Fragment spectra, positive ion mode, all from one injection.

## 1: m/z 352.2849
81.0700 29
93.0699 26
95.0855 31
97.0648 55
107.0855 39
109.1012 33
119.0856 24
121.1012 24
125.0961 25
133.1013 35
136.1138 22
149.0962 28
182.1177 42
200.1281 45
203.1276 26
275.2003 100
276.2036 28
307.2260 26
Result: Ion formula probably C21H38NO3+. (p = 0.81). tR 5.5 min.
Assigned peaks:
- 81.0700: C6H9+
- 93.0699: C7H9+
- 95.0855: C7H11+
- 97.0648: C6H9O+
- 107.0855: C8H11+
- 109.1012: C8H13+
- 119.0856: C9H11+
- 125.0961: C8H13O+
- 133.1013: C10H13+
- 149.0962: C10H13O+
- 182.1177: C10H16NO2+
- 200.1281: C10H18NO3+
- 275.2003: C18H27O2+
- 307.2260: C19H31O3+

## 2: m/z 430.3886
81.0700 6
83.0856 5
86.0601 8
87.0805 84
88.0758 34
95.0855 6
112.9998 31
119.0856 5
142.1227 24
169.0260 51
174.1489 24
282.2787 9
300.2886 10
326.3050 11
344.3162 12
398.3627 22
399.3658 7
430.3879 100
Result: Ion formula probably C25H52NO4+. (p = 0.59). tR 5.5 min.
Assigned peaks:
- 81.0700: C6H9+
- 83.0856: C6H11+
- 86.0601: C4H8NO+
- 87.0805: C5H11O+
- 88.0758: C4H10NO+
- 95.0855: C7H11+
- 119.0856: C9H11+
- 142.1227: C8H16NO+
- 174.1489: C9H20NO2+
- 282.2787: C18H36NO+
- 300.2886: C18H38NO2+
- 326.3050: C20H40NO2+
- 344.3162: C20H42NO3+
- 398.3627: C24H48NO3+
- 430.3879: C25H52NO4+ precursor

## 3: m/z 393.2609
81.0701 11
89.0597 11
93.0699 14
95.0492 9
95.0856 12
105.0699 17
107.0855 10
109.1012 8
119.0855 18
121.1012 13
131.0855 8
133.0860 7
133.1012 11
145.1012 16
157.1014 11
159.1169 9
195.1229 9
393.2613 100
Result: C21H38NaO5+; most likely C21H38O5 as [M+Na]+. No structure assigned. Another ion of the same compound would help confirm this. (p = 0.74). tR 5.5 min.
Assigned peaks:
- 81.0701: C6H9+
- 93.0699: C7H9+
- 95.0492: C6H7O+
- 95.0856: C7H11+
- 105.0699: C8H9+
- 107.0855: C8H11+
- 109.1012: C8H13+
- 119.0855: C9H11+
- 131.0855: C10H11+
- 133.1012: C10H13+
- 145.1012: C11H13+
- 157.1014: C12H13+
- 159.1169: C12H15+
- 195.1229: C8H19O5+
- 393.2613: C21H38NaO5+ precursor

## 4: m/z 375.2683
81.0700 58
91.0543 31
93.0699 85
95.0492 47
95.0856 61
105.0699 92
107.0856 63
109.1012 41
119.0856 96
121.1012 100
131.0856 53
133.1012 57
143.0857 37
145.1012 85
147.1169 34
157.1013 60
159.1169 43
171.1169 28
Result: Ion formula probably C27H35O+. (p = 0.74). tR 5.5 min.
Assigned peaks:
- 81.0700: C6H9+
- 91.0543: C7H7+
- 93.0699: C7H9+
- 95.0492: C6H7O+
- 95.0856: C7H11+
- 105.0699: C8H9+
- 107.0856: C8H11+
- 109.1012: C8H13+
- 119.0856: C9H11+
- 131.0856: C10H11+
- 133.1012: C10H13+
- 143.0857: C11H11+
- 145.1012: C11H13+
- 147.1169: C11H15+
- 157.1013: C12H13+
- 159.1169: C12H15+
- 171.1169: C13H15+
Ranked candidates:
- 3-hydroxy-10'-apo-alpha-carotenal, CC(C=CC=O)=CC=CC=C(C)C=CC=C(C)C=CC1C(C)=CC(O)CC1(C)C as [M+H-H2O]+, p=13%
- CC(C=CC=O)=CC=CC=C(C)C=CC=C(C)C=CC1C(C)=CC=CC1(C)C as [M+H]+ (in silico), p=9%
- something else, p=78%

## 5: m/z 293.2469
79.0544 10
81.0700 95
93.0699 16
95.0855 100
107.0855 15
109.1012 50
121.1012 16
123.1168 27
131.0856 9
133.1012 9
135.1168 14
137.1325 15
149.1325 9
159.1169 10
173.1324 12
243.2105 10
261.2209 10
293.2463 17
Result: Tentatively the lipid FA 18:3 methyl ester (C19H32O2, [M+H]+). (p = 0.54). tR 5.5 min.
Assigned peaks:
- 79.0544: C6H7+
- 81.0700: C6H9+
- 93.0699: C7H9+
- 95.0855: C7H11+
- 107.0855: C8H11+
- 109.1012: C8H13+
- 123.1168: C9H15+
- 131.0856: C10H11+
- 133.1012: C10H13+
- 135.1168: C10H15+
- 137.1325: C10H17+
- 149.1325: C11H17+
- 159.1169: C12H15+
- 243.2105: C18H27+
- 261.2209: C18H29O+
- 293.2463: C19H33O2+ precursor

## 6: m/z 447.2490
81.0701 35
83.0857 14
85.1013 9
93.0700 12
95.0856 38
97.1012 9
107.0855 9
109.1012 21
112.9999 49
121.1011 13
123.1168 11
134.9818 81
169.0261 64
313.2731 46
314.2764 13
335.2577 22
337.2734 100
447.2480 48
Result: Ion formula C20H41NaO7P+; adduct and structure open. Class: Glycerophospholipids. (p = 0.98). tR 5.5 min.
Assigned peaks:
- 81.0701: C6H9+
- 83.0857: C6H11+
- 85.1013: C6H13+
- 93.0700: C7H9+
- 95.0856: C7H11+
- 97.1012: C7H13+
- 107.0855: C8H11+
- 109.1012: C8H13+
- 123.1168: C9H15+
- 134.9818: CH5NaO4P+
- 313.2731: C19H37O3+
- 447.2480: C20H41NaO7P+ precursor

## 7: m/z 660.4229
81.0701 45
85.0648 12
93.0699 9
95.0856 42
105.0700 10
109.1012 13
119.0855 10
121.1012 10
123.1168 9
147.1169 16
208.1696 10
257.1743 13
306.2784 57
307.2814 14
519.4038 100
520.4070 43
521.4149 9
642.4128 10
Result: Ion formula probably C34H63NO9P+. (p = 0.68). tR 5.5 min.
Assigned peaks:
- 81.0701: C6H9+
- 85.0648: C5H9O+
- 93.0699: C7H9+
- 95.0856: C7H11+
- 105.0700: C8H9+
- 109.1012: C8H13+
- 119.0855: C9H11+
- 123.1168: C9H15+
- 147.1169: C11H15+
- 208.1696: C13H22NO+
- 257.1743: C14H25O4+
- 306.2784: C20H36NO+
- 519.4038: C32H55O5+
- 642.4128: C34H61NO8P+

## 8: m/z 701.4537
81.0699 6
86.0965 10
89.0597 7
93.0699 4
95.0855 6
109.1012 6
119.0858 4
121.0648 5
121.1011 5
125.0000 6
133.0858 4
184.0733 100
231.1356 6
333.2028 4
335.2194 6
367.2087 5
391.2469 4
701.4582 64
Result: Small ions: 109.1012 C8H13+, 95.0855 C7H11+, 89.0597 C4H9O2+, 86.0965 C5H12N+, 81.0699 C6H9+. tR 5.5 min.

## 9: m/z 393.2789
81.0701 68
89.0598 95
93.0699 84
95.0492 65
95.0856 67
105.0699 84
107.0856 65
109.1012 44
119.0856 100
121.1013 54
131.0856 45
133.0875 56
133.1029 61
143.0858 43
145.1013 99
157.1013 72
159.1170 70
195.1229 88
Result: Small ions: 159.1170 C12H15+, 157.1013 C12H13+, 145.1013 C11H13+, 143.0858 C11H11+, 131.0856 C10H11+, 119.0856 C9H11+, 109.1012 C8H13+, 107.0856 C8H11+, 105.0699 C8H9+, 95.0856 C7H11+, 95.0492 C6H7O+, 93.0699 C7H9+, 89.0598 C4H9O2+, 81.0701 C6H9+. tR 5.5 min.

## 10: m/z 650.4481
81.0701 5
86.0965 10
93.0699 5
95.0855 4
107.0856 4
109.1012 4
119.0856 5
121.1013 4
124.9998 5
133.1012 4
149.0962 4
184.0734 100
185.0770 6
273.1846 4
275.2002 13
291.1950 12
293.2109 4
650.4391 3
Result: Small ions: 93.0699 C7H9+, 86.0965 C5H12N+, 81.0701 C6H9+. tR 5.5 min.

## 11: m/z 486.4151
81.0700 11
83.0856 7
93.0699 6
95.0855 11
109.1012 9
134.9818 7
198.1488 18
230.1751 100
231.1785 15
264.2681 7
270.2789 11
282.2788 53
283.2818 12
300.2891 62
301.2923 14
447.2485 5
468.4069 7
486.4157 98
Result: Tentatively the lipid Cer 28:1;O4 (C28H55NO5, [M+H]+). (p = 0.54). tR 5.5 min.
Assigned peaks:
- 81.0700: C6H9+
- 83.0856: C6H11+
- 93.0699: C7H9+
- 95.0855: C7H11+
- 109.1012: C8H13+
- 198.1488: C11H20NO2+
- 230.1751: C12H24NO3+
- 264.2681: C18H34N+
- 270.2789: C17H36NO+
- 282.2788: C18H36NO+
- 300.2891: C18H38NO2+
- 468.4069: C28H54NO4+
- 486.4157: C28H56NO5+ precursor

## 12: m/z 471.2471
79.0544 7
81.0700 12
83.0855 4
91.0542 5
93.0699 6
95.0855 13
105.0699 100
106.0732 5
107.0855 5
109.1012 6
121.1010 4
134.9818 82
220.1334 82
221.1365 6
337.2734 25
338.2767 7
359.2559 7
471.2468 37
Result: [M+Na]+ of C22H41O7P; a weak lead is CCCCCC=CCC=CCCCCCCCC(=O)OCC(O)COP(=O)(O)OC or something close to it. A better scan would help confirm this. (p = 0.52). tR 5.5 min.
Assigned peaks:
- 79.0544: C6H7+
- 81.0700: C6H9+
- 83.0855: C6H11+
- 91.0542: C7H7+
- 93.0699: C7H9+
- 95.0855: C7H11+
- 105.0699: C8H9+
- 107.0855: C8H11+
- 109.1012: C8H13+
- 134.9818: CH5NaO4P+
- 337.2734: C21H37O3+
- 359.2559: C21H36NaO3+
- 471.2468: C22H41NaO7P+ precursor
Ranked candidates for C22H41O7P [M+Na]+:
- CCCCCC=CCC=CCCCCCCCC(=O)OCC(O)COP(=O)(O)OC, p=35%
- CCCCCC=CCC=CCCCCCCCC(=O)OC(CO)COP(=O)(O)OC (in silico), p=5%
- something else, p=60%

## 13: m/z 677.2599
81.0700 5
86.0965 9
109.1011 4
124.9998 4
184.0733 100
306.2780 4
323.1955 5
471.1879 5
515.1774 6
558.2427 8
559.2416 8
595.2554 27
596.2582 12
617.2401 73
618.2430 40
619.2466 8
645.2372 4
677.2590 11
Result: Precursor loses C2H4O2 to 617.2401. Small ions: 86.0965 C5H12N+, 81.0700 C6H9+. tR 5.5 min.

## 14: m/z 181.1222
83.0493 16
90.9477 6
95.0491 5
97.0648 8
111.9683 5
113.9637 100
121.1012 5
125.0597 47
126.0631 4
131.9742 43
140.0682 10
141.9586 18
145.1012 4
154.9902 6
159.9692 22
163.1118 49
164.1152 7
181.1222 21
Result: C11H17O2+; most likely C11H16O2 as [M+H]+. No structure assigned. Some main peaks are unassigned, so the spectrum may be mixed. tR 5.5 min.

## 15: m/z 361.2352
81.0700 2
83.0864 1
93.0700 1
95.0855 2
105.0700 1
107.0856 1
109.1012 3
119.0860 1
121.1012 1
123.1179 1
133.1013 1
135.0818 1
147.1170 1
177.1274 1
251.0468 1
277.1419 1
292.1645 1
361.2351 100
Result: Ion formula probably C20H34NaO4+. (p = 0.79). tR 5.6 min.
Assigned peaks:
- 81.0700: C6H9+
- 83.0864: C6H11+
- 93.0700: C7H9+
- 95.0855: C7H11+
- 105.0700: C8H9+
- 107.0856: C8H11+
- 109.1012: C8H13+
- 119.0860: C9H11+
- 123.1179: C9H15+
- 133.1013: C10H13+
- 147.1170: C11H15+
- 177.1274: C12H17O+
- 277.1419: C14H22NaO4+
- 361.2351: C20H34NaO4+ precursor

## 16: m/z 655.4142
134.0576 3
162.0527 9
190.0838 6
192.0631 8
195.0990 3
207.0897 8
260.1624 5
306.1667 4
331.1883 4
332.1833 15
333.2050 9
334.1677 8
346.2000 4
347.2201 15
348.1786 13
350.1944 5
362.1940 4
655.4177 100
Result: No confident match or formula. tR 5.6 min.

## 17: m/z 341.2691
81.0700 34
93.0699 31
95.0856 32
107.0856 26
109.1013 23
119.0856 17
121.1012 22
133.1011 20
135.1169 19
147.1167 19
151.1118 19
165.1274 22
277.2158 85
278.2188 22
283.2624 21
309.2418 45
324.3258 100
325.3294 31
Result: C20H37O4+; most likely C20H36O4 as [M+H]+. No structure assigned. (p = 0.97). tR 5.6 min.
Assigned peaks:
- 81.0700: C6H9+
- 93.0699: C7H9+
- 95.0856: C7H11+
- 107.0856: C8H11+
- 109.1013: C8H13+
- 119.0856: C9H11+
- 133.1011: C10H13+
- 135.1169: C10H15+
- 147.1167: C11H15+
- 151.1118: C10H15O+
- 165.1274: C11H17O+
- 277.2158: C18H29O2+
- 283.2624: C18H35O2+
- 309.2418: C19H33O3+

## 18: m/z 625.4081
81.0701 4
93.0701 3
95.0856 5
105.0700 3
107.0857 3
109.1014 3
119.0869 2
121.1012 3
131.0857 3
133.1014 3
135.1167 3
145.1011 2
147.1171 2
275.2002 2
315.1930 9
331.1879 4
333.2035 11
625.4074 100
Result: Ion formula probably C36H58NaO7+. (p = 0.60). tR 5.6 min.
Assigned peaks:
- 81.0701: C6H9+
- 93.0701: C7H9+
- 95.0856: C7H11+
- 105.0700: C8H9+
- 107.0857: C8H11+
- 109.1014: C8H13+
- 131.0857: C10H11+
- 133.1014: C10H13+
- 135.1167: C10H15+
- 145.1011: C11H13+
- 147.1171: C11H15+
- 275.2002: C18H27O2+
- 315.1930: C18H28NaO3+
- 331.1879: C18H28NaO4+
- 333.2035: C18H30NaO4+
- 625.4074: C36H58NaO7+ precursor

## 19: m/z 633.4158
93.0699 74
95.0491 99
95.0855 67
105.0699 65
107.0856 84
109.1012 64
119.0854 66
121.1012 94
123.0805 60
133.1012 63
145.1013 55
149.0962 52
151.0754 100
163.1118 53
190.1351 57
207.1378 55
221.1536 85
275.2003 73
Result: C31H62NaO11+; most likely C31H62O11 as [M+Na]+. No structure assigned. Another ion of the same compound would help confirm this. (p = 0.71). tR 5.6 min.
Assigned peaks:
- 93.0699: C7H9+
- 95.0491: C6H7O+
- 95.0855: C7H11+
- 105.0699: C8H9+
- 107.0856: C8H11+
- 109.1012: C8H13+
- 119.0854: C9H11+
- 123.0805: C8H11O+
- 133.1012: C10H13+
- 145.1013: C11H13+
- 149.0962: C10H13O+
- 151.0754: C9H11O2+
- 163.1118: C11H15O+
- 190.1351: C13H18O+•
- 207.1378: C13H19O2+
- 221.1536: C14H21O2+
- 275.2003: C18H27O2+

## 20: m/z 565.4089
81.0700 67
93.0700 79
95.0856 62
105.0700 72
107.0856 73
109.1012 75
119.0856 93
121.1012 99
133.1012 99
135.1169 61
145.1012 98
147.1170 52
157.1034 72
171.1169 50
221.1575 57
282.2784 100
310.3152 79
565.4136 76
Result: Ion formula probably C33H57O7+. (p = 0.74). tR 5.6 min.
Assigned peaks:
- 81.0700: C6H9+
- 93.0700: C7H9+
- 95.0856: C7H11+
- 105.0700: C8H9+
- 107.0856: C8H11+
- 109.1012: C8H13+
- 119.0856: C9H11+
- 133.1012: C10H13+
- 135.1169: C10H15+
- 145.1012: C11H13+
- 147.1170: C11H15+
- 171.1169: C13H15+
- 565.4136: C33H57O7+ precursor

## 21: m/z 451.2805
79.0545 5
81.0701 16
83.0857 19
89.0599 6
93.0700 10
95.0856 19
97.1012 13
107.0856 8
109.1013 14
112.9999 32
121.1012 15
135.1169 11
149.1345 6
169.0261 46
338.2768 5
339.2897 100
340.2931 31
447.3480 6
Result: [M+H]+ of C22H43O7P; a weak lead is CCCCCCCCC=CCCCCCCCC(=O)OCC(O)COP(=O)(O)OC or something close to it. (p = 0.62). tR 5.6 min.
Assigned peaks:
- 79.0545: C6H7+
- 81.0701: C6H9+
- 83.0857: C6H11+
- 89.0599: C4H9O2+
- 93.0700: C7H9+
- 95.0856: C7H11+
- 97.1012: C7H13+
- 107.0856: C8H11+
- 109.1013: C8H13+
- 112.9999: CH6O4P+
- 135.1169: C10H15+
- 169.0261: C4H10O5P+
- 339.2897: C21H39O3+
Ranked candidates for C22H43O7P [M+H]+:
- CCCCCCCCC=CCCCCCCCC(=O)OCC(O)COP(=O)(O)OC, p=62%
- CCCCCCCCC=CCCCCCCCC(=O)OC(CO)COP(=O)(O)OC, p=8%
- something else, p=30%

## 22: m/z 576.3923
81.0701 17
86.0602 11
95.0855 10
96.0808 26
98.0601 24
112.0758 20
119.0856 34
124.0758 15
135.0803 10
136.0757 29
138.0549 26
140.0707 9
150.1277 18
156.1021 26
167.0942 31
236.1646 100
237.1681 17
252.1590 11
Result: Small ions: 156.1021 C8H14NO2+, 150.1277 C10H16N+, 140.0707 C7H10NO2+, 124.0758 C7H10NO+, 119.0856 C9H11+, 112.0758 C6H10NO+, 98.0601 C5H8NO+, 96.0808 C6H10N+, 95.0855 C7H11+, 86.0602 C4H8NO+, 81.0701 C6H9+. Formula candidates: C30H58NO7S+ (score 0.12, explains 100%); C33H54NO7+ (score 0.10, explains 95%). tR 5.6 min.

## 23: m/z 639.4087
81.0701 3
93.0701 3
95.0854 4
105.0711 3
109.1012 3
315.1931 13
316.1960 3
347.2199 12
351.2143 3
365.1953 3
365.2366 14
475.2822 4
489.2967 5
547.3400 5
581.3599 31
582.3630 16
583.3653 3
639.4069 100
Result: Small ions: 109.1012 C8H13+, 95.0854 C7H11+, 93.0701 C7H9+, 81.0701 C6H9+. tR 5.6 min.

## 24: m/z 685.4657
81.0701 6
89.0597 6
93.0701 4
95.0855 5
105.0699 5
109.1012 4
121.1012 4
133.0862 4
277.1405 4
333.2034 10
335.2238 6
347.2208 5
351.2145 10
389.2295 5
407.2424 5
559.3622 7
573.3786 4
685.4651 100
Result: Ion formula probably C39H66NaO8+. (p = 0.63). tR 5.6 min.
Assigned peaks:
- 81.0701: C6H9+
- 93.0701: C7H9+
- 95.0855: C7H11+
- 105.0699: C8H9+
- 109.1012: C8H13+
- 277.1405: C14H22NaO4+
- 333.2034: C18H30NaO4+
- 351.2145: C18H32NaO5+
- 389.2295: C21H34NaO5+
- 685.4651: C39H66NaO8+ precursor

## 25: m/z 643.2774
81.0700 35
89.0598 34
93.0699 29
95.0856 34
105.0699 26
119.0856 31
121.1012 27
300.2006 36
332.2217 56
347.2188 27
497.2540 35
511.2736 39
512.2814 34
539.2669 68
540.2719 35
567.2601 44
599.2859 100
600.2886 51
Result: Precursor loses CO2 to 599.2859. Small ions: 119.0856 C9H11+, 105.0699 C8H9+, 95.0856 C7H11+, 93.0699 C7H9+, 89.0598 C4H9O2+, 81.0700 C6H9+. Formula candidates: C35H39N4O8+ (score 0.14, explains 89%). tR 5.6 min.

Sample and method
Species: Zea mays with Bacillus subtilis
Acquired on: Q-Exactive
Preparation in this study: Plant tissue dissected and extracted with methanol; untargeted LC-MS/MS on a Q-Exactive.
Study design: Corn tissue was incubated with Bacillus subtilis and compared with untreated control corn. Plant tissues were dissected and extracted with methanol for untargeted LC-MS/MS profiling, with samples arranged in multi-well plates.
Treatment: Bacillus subtilis inoculation
Extract: methanol
Material: corn plant tissue
Project: Corn-Bacillus Interaction V
